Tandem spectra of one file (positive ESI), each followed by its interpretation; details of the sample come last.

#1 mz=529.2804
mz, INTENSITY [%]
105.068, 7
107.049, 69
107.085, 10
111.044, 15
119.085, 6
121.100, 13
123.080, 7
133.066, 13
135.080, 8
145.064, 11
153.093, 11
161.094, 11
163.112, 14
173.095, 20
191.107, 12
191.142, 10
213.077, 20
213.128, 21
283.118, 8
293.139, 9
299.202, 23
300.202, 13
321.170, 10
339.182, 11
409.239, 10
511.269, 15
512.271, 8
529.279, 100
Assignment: Best ion formula, uncertain: C30H41O8+. Observed at 5.7 min.
Annotated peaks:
  529.279 precursor
  511.269 C30H39O7+ (loss of H2O)
  409.239 C26H33O4+ (loss of C4H8O4)
  339.182 C18H27O6+ (loss of C12H14O2)
  321.170 C18H25O5+
  299.202 C20H27O2+
  293.139 C16H21O5+
  283.118 C14H19O6+
  213.128 C15H17O+
  213.077 C10H13O5+
  191.142 C13H19O+
  191.107 C12H15O2+
  173.095 C12H13O+
  163.112 C11H15O+
  145.064 C10H9O+
  135.080 C9H11O+
  123.080 C8H11O+
  121.100 C9H13+
  119.085 C9H11+
  111.044 C6H7O2+
  107.085 C8H11+
  107.049 C7H7O+

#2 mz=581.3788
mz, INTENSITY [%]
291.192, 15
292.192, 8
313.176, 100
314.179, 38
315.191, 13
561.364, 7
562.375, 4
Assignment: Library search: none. Tentative formulas, best first: C29H54N2NaO8+ (score 0.16, explains 85%); C31H53N2O8+ (score 0.10, explains 85%). Observed at 4.9 min.

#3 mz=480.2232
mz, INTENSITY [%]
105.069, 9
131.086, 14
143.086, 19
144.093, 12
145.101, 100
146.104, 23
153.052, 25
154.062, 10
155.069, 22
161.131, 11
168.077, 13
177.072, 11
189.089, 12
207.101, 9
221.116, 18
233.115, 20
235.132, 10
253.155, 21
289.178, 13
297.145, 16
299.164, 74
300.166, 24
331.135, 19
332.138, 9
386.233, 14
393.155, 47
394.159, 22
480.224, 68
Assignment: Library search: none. No formula scored well. Low-mass fragments fit 145.101 C11H13+, 143.086 C11H11+, 131.086 C10H11+. Observed at 5.0 min.

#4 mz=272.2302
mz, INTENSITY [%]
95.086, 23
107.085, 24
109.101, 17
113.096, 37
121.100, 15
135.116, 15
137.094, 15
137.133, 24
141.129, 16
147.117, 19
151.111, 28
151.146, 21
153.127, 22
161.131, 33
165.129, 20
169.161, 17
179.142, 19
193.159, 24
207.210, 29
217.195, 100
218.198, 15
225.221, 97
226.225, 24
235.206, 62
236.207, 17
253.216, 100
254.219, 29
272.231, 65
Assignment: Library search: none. No formula scored well. Observed at 5.6 min.

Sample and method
Organism: Cyanobacteria
Mass spectrometer: maXis
Project: Cyanobacteria Plate 32 33 34
Keywords: cyanobacterial extracts
